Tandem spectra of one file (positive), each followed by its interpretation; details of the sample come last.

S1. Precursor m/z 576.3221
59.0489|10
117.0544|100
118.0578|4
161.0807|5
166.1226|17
[M+NH4]+ of C24H46O14; best candidate, uncertain: COC(=O)COCCOCCOCCOCCOCCOCCOCCOCCOCCOCC(=O)OC. Elutes at 9.2 min.
Structure candidates for C24H46O14 [M+NH4]+, most likely first: COC(=O)COCCOCCOCCOCCOCCOCCOCCOCCOCCOCC(=O)OC, p=0.57; O=C(O)CCOCCOCCOCCOCCOCCOCCOCCOCCOCCOCCC(=O)O, p=0.08; other, p=0.35
Fragment ions: 59.0489 = C3H7O+; 117.0544 = C5H9O3+; 161.0807 = C7H13O4+; 166.1226 = C10H16NO+

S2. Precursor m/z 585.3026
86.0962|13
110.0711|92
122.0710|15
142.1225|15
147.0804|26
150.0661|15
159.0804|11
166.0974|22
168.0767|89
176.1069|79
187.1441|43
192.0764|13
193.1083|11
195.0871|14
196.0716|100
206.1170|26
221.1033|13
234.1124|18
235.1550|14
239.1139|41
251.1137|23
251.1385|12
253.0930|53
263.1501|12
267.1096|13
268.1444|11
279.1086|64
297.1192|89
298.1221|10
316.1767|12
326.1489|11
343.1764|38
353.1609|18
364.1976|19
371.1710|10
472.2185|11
C29H41N6O7+; most likely C29H40N6O7 as [M+H]+. No structure assigned. Elutes at 9.3 min.
Fragment ions: 86.0962 = C5H12N+; 110.0711 = C5H8N3+; 122.0710 = C6H8N3+; 142.1225 = C8H16NO+; 147.0804 = C10H11O+; 150.0661 = C7H8N3O+; 159.0804 = C11H11O+; 166.0974 = C8H12N3O+; 168.0767 = C7H10N3O2+; 176.1069 = C11H14NO+; 187.1441 = C9H19N2O2+; 192.0764 = C9H10N3O2+; 193.1083 = C9H13N4O+; 196.0716 = C8H10N3O3+; 206.1170 = C12H16NO2+; 221.1033 = C10H13N4O2+; 234.1124 = C13H16NO3+; 235.1550 = C12H19N4O+; 239.1139 = C10H15N4O3+; 251.1137 = C11H15N4O3+; 251.1385 = C13H19N2O3+; 253.0930 = C10H13N4O4+; 263.1501 = C13H19N4O2+; 267.1096 = C13H17NO5+•; 268.1444 = C16H18N3O+; 279.1086 = C12H15N4O4+; 297.1192 = C12H17N4O5+; 316.1767 = C16H22N5O2+; 326.1489 = C18H20N3O3+; 343.1764 = C18H23N4O3+; 353.1609 = C19H21N4O3+; 364.1976 = C17H26N5O4+; 371.1710 = C19H23N4O4+; 472.2185 = C23H30N5O6+

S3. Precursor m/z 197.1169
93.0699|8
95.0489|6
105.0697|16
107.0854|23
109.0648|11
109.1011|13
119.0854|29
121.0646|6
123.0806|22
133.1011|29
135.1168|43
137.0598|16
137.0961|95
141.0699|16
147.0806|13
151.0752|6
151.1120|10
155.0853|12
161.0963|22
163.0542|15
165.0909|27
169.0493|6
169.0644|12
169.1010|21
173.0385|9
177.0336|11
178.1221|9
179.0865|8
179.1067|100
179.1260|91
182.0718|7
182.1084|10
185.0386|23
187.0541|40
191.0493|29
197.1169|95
[M+H]+ of C11H16O3; best candidate, uncertain: Loliolide, CC1(C)CC(O)CC2(C)OC(=O)C=C12. Elutes at 9.3 min.
Structure candidates for C11H16O3 [M+H]+, most likely first: Loliolide, CC1(C)CC(O)CC2(C)OC(=O)C=C12, p=0.57; C=C1OC(=O)OC1(C)CCC=C(C)C, p=0.05; other, p=0.38
Fragment ions: 93.0699 = C7H9+; 95.0489 = C6H7O+; 105.0697 = C8H9+ (loss of C3H8O3); 107.0854 = C8H11+ (loss of C3H6O3); 109.0648 = C7H9O+ (loss of C4H8O2); 109.1011 = C8H13+ (loss of C3H4O3); 119.0854 = C9H11+ (loss of C2H6O3); 121.0646 = C8H9O+ (loss of C3H8O2); 123.0806 = C8H11O+ (loss of C3H6O2); 133.1011 = C10H13+ (loss of CH2O2 + H2O); 135.1168 = C10H15+ (loss of CH2O3); 137.0598 = C8H9O2+ (loss of C3H8O); 137.0961 = C9H13O+ (loss of C2H4O2); 147.0806 = C10H11O+ (loss of CH6O2); 151.0752 = C9H11O2+ (loss of C2H6O); 151.1120 = C10H15O+ (loss of CH2O2); 161.0963 = C11H13O+ (loss of 2 H2O); 165.0909 = C10H13O2+ (loss of CH4O); 179.1067 = C11H15O2+ (loss of H2O); 197.1169 = C11H17O3+ (precursor)

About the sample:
Source given for the study: environmental samples
Instrument: Q Exactive
Preparation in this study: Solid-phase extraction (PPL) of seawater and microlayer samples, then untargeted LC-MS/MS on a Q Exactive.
Extract: solid-phase extraction (PPL)
Setting: seaspray mesocosm
Material: total organic matter
Project: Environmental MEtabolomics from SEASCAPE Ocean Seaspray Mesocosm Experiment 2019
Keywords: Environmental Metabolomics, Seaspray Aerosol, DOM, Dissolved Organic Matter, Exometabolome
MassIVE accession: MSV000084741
